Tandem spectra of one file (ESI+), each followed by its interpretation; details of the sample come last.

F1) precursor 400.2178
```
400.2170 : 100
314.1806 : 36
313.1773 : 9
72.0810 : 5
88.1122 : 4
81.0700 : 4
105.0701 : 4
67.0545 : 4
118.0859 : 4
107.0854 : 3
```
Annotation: Tentative composition C16H34NO10+. This spectrum alone may not be enough to confirm it. Estimated probability 0.62. Retention 373 s.
Annotated peaks: 67.0545: C5H7+; 81.0700: C6H9+; 105.0701: C8H9+; 107.0854: C8H11+; 314.1806: C12H28NO8+; 400.2170: precursor

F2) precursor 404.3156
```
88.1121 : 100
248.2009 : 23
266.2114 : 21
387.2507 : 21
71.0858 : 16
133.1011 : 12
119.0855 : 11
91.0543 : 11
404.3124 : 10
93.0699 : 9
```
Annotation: C25H42NO3+; most likely C25H41NO3 as [M+H]+. No structure assigned. Estimated probability 0.82. Retention 388 s.
Annotated peaks: 71.0858: C5H11+; 88.1121: C5H14N+; 91.0543: C7H7+; 93.0699: C7H9+; 119.0855: C9H11+; 248.2009: C16H26NO+; 266.2114: C16H28NO2+; 404.3124: precursor

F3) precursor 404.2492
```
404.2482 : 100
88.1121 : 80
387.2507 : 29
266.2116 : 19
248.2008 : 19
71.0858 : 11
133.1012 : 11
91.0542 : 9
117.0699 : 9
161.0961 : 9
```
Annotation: Fragments with one fitting formula: 117.0699 C9H9+, 91.0542 C7H7+, 88.1121 C5H14N+, 71.0858 C5H11+. Formula: undetermined. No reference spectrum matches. Retention 389 s.

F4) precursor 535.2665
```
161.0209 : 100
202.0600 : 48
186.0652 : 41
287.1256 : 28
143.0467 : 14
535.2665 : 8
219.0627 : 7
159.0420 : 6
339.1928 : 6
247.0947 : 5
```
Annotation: Tentative composition C30H40NaO7+. Estimated probability 0.53. Retention 406 s.
Annotated peaks: 143.0467: C8H8NaO+; 159.0420: C8H8NaO2+; 161.0209: C7H6NaO3+; 186.0652: C10H11NaO2+•; 202.0600: C10H11NaO3+•; 219.0627: C10H12NaO4+; 247.0947: C12H16NaO4+; 287.1256: C15H20NaO4+; 339.1928: C20H28NaO3+; 535.2665: precursor

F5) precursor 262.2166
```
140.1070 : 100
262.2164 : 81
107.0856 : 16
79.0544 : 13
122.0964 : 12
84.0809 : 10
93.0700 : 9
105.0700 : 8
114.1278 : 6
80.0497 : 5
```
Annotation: Tentative composition C17H28NO+. Estimated probability 0.87. Retention 408 s.
Annotated peaks: 79.0544: C6H7+; 80.0497: C5H6N+; 84.0809: C5H10N+; 93.0700: C7H9+; 105.0700: C8H9+; 107.0856: C8H11+; 114.1278: C7H16N+; 122.0964: C8H12N+; 140.1070: C8H14NO+; 262.2164: precursor

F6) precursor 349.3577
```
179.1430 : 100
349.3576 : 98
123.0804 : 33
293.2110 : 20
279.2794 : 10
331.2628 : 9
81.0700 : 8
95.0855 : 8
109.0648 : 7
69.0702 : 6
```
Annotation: Fragments with one fitting formula: 123.0804 C8H11O+, 109.0648 C7H9O+, 95.0855 C7H11+, 81.0700 C6H9+, 69.0702 C5H9+. Formula: undetermined. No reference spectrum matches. Retention 410 s.

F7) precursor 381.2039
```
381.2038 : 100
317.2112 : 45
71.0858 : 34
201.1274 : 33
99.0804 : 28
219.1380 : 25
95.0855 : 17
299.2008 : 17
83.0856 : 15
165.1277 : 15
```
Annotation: Tentative composition C22H30NaO4+. Estimated probability 0.66. Retention 415 s.
Annotated peaks: 71.0858: C5H11+; 83.0856: C6H11+; 95.0855: C7H11+; 99.0804: C6H11O+; 165.1277: C11H17O+; 201.1274: C14H17O+; 219.1380: C14H19O2+; 299.2008: C20H27O2+; 317.2112: C20H29O3+; 381.2038: precursor

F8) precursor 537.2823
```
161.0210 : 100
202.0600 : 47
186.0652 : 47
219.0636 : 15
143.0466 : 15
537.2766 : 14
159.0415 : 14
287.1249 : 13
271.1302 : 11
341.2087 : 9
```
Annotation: Tentative composition C30H42NaO7+. Estimated probability 0.55. Retention 421 s.
Annotated peaks: 143.0466: C8H8NaO+; 159.0415: C8H8NaO2+; 161.0210: C7H6NaO3+; 186.0652: C10H11NaO2+•; 202.0600: C10H11NaO3+•; 219.0636: C10H12NaO4+; 271.1302: C15H20NaO3+; 287.1249: C15H20NaO4+; 341.2087: C20H30NaO3+; 537.2766: precursor

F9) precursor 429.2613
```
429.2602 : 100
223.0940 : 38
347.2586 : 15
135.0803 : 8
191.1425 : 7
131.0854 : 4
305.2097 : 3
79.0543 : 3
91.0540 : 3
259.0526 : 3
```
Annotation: Tentative composition C24H38NaO5+. Estimated probability 0.73. Retention 436 s.
Annotated peaks: 79.0543: C6H7+; 91.0540: C7H7+; 135.0803: C9H11O+; 191.1425: C13H19O+; 223.0940: C10H16NaO4+; 305.2097: C17H30NaO3+; 347.2586: C22H35O3+; 429.2602: precursor

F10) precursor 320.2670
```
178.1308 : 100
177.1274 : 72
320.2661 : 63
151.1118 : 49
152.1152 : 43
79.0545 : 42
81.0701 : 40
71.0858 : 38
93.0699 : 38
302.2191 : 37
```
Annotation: The ion is C21H35O2+. The selected precursor is its M+1 isotope peak. Estimated probability 0.92. Retention 459 s.

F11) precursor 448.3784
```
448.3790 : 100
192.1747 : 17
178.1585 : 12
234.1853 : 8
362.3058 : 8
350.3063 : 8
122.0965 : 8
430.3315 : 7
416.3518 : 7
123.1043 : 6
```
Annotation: Tentative composition C28H50NO3+. Estimated probability 0.67. Retention 459 s.
Annotated peaks: 122.0965: C8H12N+; 178.1585: C12H20N+; 192.1747: C13H22N+; 234.1853: C15H24NO+; 350.3063: C22H40NO2+; 362.3058: C23H40NO2+; 416.3518: C27H46NO2+; 448.3790: precursor

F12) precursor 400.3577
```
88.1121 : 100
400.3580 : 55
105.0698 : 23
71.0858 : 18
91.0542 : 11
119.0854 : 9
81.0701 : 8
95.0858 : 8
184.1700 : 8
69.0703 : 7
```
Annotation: Tentatively amylamine-C22:5, CCC=CCC=CCC=CCC=CCC=CCCCCCC(=O)NCCCCC or a related isomer (C27H45NO, [M+H]+). Class: Fatty Acyls. Estimated probability 0.68. Retention 460 s.
Annotated peaks: 69.0703: C5H9+; 71.0858: C5H11+; 81.0701: C6H9+; 88.1121: C5H14N+; 91.0542: C7H7+; 95.0858: C7H11+; 105.0698: C8H9+; 119.0854: C9H11+; 184.1700: C11H22NO+; 400.3580: precursor

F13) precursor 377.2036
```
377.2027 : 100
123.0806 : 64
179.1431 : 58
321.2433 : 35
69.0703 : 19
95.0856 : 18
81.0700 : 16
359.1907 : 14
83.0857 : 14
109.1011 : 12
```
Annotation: Fragments with one fitting formula: 123.0806 C8H11O+, 109.1011 C8H13+, 95.0856 C7H11+, 83.0857 C6H11+, 81.0700 C6H9+, 69.0703 C5H9+. Formula: undetermined. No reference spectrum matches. Retention 462 s.

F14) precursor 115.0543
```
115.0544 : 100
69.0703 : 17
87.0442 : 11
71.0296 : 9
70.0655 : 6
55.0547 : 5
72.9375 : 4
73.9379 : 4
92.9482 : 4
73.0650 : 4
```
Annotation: Formula: undetermined. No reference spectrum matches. Retention 462 s.

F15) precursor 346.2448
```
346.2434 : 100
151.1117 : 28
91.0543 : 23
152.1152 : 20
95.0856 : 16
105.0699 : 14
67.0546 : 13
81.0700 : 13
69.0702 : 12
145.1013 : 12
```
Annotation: Fragments with one fitting formula: 151.1117 C10H15O+, 105.0699 C8H9+, 95.0856 C7H11+, 91.0543 C7H7+, 81.0700 C6H9+, 69.0702 C5H9+, 67.0546 C5H7+. Formula: undetermined. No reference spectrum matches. Retention 471 s.

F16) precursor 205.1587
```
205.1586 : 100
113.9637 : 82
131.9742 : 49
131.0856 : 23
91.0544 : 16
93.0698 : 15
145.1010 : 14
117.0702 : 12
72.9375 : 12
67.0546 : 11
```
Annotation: The ion is C14H21O+. Retention 487 s.

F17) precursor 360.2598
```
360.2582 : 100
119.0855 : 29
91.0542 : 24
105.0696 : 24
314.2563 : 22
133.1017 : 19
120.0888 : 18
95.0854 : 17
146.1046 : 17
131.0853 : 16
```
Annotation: Fragments with one fitting formula: 119.0855 C9H11+, 105.0696 C8H9+, 95.0854 C7H11+, 91.0542 C7H7+. Formula: undetermined. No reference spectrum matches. Retention 494 s.

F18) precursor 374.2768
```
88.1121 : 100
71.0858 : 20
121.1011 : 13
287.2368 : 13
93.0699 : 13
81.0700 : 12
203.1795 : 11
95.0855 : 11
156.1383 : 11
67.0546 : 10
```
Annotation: Fragments with one fitting formula: 156.1383 C9H18NO+, 121.1011 C9H13+, 95.0855 C7H11+, 93.0699 C7H9+, 88.1121 C5H14N+, 81.0700 C6H9+, 71.0858 C5H11+, 67.0546 C5H7+. Formula: undetermined. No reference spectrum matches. Retention 511 s.

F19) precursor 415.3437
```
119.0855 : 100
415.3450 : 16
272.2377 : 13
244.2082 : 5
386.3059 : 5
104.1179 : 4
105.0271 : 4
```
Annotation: Fragments with one fitting formula: 119.0855 C9H11+. Formula candidates: C25H43N4O+ 0.18. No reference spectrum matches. Retention 545 s.

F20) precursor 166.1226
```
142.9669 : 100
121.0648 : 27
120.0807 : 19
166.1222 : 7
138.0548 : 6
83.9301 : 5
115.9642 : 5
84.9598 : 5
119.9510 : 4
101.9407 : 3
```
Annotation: Tentative composition C10H16NO+. Some main peaks are unassigned, so the spectrum may be mixed. Retention 742 s.

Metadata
Source given for the study: environmental samples
Mass spectrometer: Q Exactive
Run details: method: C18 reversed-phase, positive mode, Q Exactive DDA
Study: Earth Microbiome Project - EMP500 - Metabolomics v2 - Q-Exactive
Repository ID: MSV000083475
